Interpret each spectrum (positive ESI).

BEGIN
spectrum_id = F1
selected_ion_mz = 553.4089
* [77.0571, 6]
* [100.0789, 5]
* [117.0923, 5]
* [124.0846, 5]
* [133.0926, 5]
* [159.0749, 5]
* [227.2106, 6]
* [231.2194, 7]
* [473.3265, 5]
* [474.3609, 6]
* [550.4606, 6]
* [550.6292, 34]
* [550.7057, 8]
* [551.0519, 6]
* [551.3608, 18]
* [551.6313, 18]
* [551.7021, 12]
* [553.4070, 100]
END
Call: Ion formula probably C30H58NaO7+. This ion alone may not settle the call. tR 526 s.

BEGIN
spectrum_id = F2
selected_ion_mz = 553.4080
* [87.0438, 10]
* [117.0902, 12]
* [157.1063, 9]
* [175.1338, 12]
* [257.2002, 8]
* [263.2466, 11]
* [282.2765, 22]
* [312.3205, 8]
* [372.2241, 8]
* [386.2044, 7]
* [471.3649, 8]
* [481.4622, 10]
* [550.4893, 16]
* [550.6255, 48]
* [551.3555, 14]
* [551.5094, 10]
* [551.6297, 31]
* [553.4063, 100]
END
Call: Ion formula C30H58NaO7+; adduct and structure open. This ion alone may not settle the call. tR 527 s.

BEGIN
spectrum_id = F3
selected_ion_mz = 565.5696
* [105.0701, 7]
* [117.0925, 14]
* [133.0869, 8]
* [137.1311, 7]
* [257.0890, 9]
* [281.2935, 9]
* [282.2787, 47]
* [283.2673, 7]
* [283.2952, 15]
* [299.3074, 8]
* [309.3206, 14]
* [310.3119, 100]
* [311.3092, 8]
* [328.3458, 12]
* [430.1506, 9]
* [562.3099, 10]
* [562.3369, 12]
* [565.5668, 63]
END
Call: Ion formula C36H73N2O2+; adduct and structure open. A better scan would help confirm this. tR 527 s.

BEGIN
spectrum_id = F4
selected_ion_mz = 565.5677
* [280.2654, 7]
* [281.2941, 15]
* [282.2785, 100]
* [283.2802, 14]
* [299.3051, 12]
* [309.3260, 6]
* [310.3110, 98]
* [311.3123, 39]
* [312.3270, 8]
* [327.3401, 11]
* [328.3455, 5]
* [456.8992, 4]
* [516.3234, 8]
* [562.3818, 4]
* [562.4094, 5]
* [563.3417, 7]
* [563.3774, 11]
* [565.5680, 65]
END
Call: Likely N-[2-(hexadecanoylamino)ethyl]octadecanamide, CCCCCCCCCCCCCCCCCC(=O)NCCNC(=O)CCCCCCCCCCCCCCC or a close isomer (C36H72N2O2, [M+H]+). Likely class: Fatty Acyls. A better scan would help confirm this. tR 528 s.
Assigned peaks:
  281.2941 C18H37N2+
  282.2785 C18H36NO+
  299.3051 C18H39N2O+
  309.3260 C20H41N2+
  310.3110 C20H40NO+
  312.3270 C20H42NO+
  565.5680 C36H73N2O2+ (precursor)
Structure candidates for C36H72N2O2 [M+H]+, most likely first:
  N-[2-(hexadecanoylamino)ethyl]octadecanamide, CCCCCCCCCCCCCCCCCC(=O)NCCNC(=O)CCCCCCCCCCCCCCC (73%)
  not listed (27%)

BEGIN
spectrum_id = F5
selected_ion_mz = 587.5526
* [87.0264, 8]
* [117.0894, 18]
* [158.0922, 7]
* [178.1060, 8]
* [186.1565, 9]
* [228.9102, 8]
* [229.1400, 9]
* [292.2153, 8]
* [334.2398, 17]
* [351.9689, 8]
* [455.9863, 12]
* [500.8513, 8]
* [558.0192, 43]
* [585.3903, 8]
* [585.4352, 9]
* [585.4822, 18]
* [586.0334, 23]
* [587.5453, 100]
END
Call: Ion formula probably C36H72N2NaO2+. This ion alone may not settle the call. Some main peaks are unassigned, so the spectrum may be mixed. tR 533 s.

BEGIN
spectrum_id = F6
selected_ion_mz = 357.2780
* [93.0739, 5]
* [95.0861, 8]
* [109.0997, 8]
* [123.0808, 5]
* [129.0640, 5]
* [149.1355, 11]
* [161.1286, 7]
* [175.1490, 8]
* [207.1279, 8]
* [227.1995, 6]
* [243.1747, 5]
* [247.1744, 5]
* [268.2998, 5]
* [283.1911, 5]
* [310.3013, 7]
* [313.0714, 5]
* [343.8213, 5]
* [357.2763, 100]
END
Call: Ion formula C24H37O2+; adduct and structure open. A better scan would help confirm this. tR 533 s.

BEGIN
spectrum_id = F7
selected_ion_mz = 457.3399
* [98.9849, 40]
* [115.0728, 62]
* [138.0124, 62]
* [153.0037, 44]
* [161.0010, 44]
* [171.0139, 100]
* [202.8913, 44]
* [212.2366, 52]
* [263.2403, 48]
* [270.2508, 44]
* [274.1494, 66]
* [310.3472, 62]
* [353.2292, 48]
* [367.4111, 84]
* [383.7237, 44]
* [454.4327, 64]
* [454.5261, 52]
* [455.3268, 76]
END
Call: Ion formula probably C28H45N2O3+. A better scan would help confirm this. tR 535 s.

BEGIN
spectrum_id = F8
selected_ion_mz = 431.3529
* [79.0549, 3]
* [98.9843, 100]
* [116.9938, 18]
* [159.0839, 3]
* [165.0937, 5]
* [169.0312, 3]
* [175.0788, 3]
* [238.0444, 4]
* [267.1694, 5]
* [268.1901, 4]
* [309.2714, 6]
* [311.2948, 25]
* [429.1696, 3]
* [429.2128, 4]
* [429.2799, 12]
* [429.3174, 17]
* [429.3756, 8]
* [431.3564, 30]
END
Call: Ion formula probably C28H47O3+. A better scan would help confirm this. Some main peaks are unassigned, so the spectrum may be mixed. tR 536 s.

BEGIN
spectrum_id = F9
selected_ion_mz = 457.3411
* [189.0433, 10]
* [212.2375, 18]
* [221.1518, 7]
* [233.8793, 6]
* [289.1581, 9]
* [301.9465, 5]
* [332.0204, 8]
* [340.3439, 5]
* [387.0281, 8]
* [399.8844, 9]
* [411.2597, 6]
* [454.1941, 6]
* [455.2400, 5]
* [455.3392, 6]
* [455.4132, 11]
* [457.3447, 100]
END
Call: Ion formula probably C28H45N2O3+. A better scan would help confirm this. tR 538 s.

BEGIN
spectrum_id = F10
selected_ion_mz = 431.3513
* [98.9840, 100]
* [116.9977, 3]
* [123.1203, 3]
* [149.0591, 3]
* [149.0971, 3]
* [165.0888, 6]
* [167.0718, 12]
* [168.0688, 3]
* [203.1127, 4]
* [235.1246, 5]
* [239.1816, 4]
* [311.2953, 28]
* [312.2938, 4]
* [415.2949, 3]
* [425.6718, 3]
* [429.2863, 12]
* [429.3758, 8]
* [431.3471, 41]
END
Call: Ion formula probably C28H47O3+. A better scan would help confirm this. Some main peaks are unassigned, so the spectrum may be mixed. tR 542 s.

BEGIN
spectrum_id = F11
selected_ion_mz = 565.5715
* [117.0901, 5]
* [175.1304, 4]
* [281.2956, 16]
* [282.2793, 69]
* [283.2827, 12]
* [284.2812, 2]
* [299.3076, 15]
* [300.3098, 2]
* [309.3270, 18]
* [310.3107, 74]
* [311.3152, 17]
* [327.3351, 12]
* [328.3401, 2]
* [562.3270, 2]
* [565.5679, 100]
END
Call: Likely N-[2-(hexadecanoylamino)ethyl]octadecanamide, CCCCCCCCCCCCCCCCCC(=O)NCCNC(=O)CCCCCCCCCCCCCCC or a close isomer (C36H72N2O2, [M+H]+). Likely class: Fatty Acyls. tR 543 s.
Assigned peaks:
  117.0901 C6H13O2+
  281.2956 C18H37N2+
  282.2793 C18H36NO+
  309.3270 C20H41N2+
  310.3107 C20H40NO+
  327.3351 C20H43N2O+
  565.5679 C36H73N2O2+ (precursor)
Structure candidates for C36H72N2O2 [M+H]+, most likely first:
  N-[2-(hexadecanoylamino)ethyl]octadecanamide, CCCCCCCCCCCCCCCCCC(=O)NCCNC(=O)CCCCCCCCCCCCCCC (73%)
  not listed (27%)

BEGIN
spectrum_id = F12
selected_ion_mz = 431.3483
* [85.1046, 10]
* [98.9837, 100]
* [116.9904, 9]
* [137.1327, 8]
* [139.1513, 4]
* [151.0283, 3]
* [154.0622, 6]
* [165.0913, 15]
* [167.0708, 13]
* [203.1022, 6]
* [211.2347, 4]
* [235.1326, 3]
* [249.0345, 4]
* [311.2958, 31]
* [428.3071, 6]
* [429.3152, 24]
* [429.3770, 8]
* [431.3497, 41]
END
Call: By mass alone: 167.0708 C9H11O3+, 137.1327 C10H17+. tR 543 s.

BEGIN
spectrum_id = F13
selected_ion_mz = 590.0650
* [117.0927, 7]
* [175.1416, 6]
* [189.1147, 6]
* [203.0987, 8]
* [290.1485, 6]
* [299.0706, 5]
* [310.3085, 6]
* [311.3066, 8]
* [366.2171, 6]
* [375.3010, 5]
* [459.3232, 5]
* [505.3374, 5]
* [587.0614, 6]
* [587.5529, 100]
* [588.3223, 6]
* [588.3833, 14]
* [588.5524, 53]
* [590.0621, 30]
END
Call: Likely inorganic or metal-containing ion. A better scan would help confirm this. tR 543 s.

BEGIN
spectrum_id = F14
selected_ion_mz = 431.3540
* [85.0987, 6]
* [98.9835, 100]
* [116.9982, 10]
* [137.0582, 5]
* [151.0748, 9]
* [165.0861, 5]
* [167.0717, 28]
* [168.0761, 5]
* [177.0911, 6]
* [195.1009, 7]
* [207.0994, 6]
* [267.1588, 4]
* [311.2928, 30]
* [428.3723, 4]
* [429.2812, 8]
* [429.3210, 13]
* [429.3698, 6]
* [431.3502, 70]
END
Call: Ion formula probably C28H47O3+. A better scan would help confirm this. tR 544 s.

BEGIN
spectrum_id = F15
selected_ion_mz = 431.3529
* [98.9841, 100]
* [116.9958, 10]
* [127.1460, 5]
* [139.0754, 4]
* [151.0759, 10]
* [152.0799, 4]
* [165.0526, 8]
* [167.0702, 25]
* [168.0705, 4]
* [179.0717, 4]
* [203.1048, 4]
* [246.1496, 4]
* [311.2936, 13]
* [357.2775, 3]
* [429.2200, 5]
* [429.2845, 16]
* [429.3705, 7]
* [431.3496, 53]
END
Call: Ion formula probably C28H47O3+. A better scan would help confirm this. tR 544 s.

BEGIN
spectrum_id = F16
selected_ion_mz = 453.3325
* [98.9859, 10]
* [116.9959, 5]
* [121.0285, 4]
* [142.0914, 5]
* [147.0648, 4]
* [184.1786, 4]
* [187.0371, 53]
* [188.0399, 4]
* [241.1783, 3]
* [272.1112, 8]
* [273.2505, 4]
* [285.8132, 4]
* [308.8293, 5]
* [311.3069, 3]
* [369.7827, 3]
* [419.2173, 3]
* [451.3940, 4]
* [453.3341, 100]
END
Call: Ion formula probably C23H50O6P+. A better scan would help confirm this. tR 545 s.
Assigned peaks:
  121.0285 C7H5O2+
  187.0371 C4H12O6P+
  241.1783 C14H25O3+
  453.3341 C23H50O6P+ (precursor)
Structure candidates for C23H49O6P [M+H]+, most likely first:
  2,3-dihydroxypropyl icosyl hydrogen phosphate, CCCCCCCCCCCCCCCCCCCCOP(=O)(O)OCC(O)CO (8%)
  CC(C)(CCCCCO)CCCCOCCCCC(C)(C)CCCCOP(=O)(O)O (3%)
  not listed (89%)

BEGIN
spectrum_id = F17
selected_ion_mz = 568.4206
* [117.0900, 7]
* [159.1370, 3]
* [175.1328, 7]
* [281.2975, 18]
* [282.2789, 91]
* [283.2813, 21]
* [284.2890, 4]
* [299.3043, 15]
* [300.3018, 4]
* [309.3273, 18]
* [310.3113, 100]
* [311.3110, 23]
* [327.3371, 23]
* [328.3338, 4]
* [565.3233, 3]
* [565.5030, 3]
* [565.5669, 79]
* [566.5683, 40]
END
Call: Ion formula probably C32H58NO7+. A better scan would help confirm this. tR 545 s.

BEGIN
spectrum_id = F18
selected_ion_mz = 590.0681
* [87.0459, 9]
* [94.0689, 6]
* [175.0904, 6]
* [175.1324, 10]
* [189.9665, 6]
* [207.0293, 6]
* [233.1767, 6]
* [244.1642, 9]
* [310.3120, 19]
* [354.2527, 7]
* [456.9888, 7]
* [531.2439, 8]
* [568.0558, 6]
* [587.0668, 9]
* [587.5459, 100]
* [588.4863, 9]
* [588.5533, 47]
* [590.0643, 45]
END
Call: Likely inorganic or metal-containing ion. A better scan would help confirm this. tR 546 s.

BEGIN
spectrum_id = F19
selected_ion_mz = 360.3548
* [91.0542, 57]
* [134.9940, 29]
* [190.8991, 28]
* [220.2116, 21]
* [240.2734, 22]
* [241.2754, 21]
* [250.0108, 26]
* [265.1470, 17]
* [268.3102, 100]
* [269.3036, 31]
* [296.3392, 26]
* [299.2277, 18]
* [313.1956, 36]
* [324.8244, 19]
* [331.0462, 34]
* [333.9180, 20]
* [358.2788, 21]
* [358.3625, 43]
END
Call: Precursor loses CH2O2 + H2O to 296.3392. By mass alone: 91.0542 C7H7+. Often a marker: 91.0542 (benzyl or tropylium); isomers are possible. tR 546 s.

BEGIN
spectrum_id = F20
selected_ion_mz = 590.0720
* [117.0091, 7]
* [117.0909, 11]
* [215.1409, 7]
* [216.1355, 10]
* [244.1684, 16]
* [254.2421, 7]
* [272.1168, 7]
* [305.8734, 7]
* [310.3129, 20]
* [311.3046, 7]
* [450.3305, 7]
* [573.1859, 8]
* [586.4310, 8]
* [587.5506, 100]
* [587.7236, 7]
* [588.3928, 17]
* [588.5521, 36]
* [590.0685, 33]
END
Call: Likely inorganic or metal-containing ion. A better scan would help confirm this. tR 547 s.

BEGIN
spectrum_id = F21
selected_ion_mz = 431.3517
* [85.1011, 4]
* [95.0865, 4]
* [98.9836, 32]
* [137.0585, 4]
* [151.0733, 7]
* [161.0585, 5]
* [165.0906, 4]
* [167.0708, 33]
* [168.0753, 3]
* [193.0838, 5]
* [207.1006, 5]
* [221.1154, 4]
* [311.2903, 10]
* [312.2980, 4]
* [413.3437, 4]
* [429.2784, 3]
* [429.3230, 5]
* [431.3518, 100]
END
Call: Ion formula probably C28H47O3+. A better scan would help confirm this. tR 550 s.

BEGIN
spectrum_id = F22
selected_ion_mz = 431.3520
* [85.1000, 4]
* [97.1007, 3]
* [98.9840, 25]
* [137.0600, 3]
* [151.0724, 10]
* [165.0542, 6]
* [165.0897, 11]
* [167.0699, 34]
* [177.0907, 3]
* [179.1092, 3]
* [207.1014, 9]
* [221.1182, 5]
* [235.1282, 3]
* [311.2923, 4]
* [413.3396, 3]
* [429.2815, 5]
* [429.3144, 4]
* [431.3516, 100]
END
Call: Ion formula probably C28H47O3+. A better scan would help confirm this. tR 550 s.
Assigned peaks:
  85.1000 C6H13+
  97.1007 C7H13+
  137.0600 C8H9O2+
  165.0542 C9H9O3+
  165.0897 C10H13O2+
  167.0699 C9H11O3+
  177.0907 C11H13O2+
  207.1014 C12H15O3+
  221.1182 C13H17O3+
  311.2923 C20H39O2+ (loss of C8H8O)
  413.3396 C28H45O2+ (loss of H2O)
  431.3516 C28H47O3+ (precursor)

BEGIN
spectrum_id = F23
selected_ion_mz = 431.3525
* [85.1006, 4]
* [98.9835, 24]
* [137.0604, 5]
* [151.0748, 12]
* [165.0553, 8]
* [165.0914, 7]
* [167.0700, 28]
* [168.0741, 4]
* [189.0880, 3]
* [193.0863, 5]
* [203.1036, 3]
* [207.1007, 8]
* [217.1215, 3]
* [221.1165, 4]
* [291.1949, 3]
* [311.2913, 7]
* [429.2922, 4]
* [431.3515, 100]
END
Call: Ion formula probably C28H47O3+. A better scan would help confirm this. tR 551 s.
Assigned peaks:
  85.1006 C6H13+
  137.0604 C8H9O2+
  151.0748 C9H11O2+
  165.0553 C9H9O3+
  165.0914 C10H13O2+
  167.0700 C9H11O3+
  193.0863 C11H13O3+
  207.1007 C12H15O3+
  217.1215 C14H17O2+
  221.1165 C13H17O3+
  291.1949 C18H27O3+ (loss of C10H20)
  431.3515 C28H47O3+ (precursor)

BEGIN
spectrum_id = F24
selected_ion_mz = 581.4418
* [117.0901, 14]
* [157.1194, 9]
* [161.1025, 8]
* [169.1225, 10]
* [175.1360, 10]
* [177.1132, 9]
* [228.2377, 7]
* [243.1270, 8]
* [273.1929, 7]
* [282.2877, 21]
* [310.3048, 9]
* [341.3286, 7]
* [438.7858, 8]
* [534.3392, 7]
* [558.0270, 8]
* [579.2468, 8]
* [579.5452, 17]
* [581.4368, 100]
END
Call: Ion formula probably C32H62NaO7+. A better scan would help confirm this. tR 551 s.

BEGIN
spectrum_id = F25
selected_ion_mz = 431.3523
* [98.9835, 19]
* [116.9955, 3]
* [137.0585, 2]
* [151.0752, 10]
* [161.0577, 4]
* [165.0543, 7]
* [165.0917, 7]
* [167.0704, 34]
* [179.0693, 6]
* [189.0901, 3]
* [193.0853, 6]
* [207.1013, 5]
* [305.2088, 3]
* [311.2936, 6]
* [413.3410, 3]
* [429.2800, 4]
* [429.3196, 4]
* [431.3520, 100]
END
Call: Ion formula C28H47O3+; adduct and structure open. Likely class: Prenol lipids. A better scan would help confirm this. tR 552 s.
Assigned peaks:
  137.0585 C8H9O2+
  151.0752 C9H11O2+
  165.0543 C9H9O3+
  165.0917 C10H13O2+
  167.0704 C9H11O3+
  179.0693 C10H11O3+
  189.0901 C12H13O2+
  193.0853 C11H13O3+
  207.1013 C12H15O3+
  305.2088 C19H29O3+ (loss of C9H18)
  311.2936 C20H39O2+ (loss of C8H8O)
  413.3410 C28H45O2+ (loss of H2O)
  431.3520 C28H47O3+ (precursor)

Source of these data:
Organism: Homo sapiens
MS platform: maXis
Study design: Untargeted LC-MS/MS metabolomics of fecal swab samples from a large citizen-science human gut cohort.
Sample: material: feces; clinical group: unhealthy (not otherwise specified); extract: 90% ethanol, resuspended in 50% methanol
Dataset: AmericanGut3K dataset
Tags: Fecal
Accession: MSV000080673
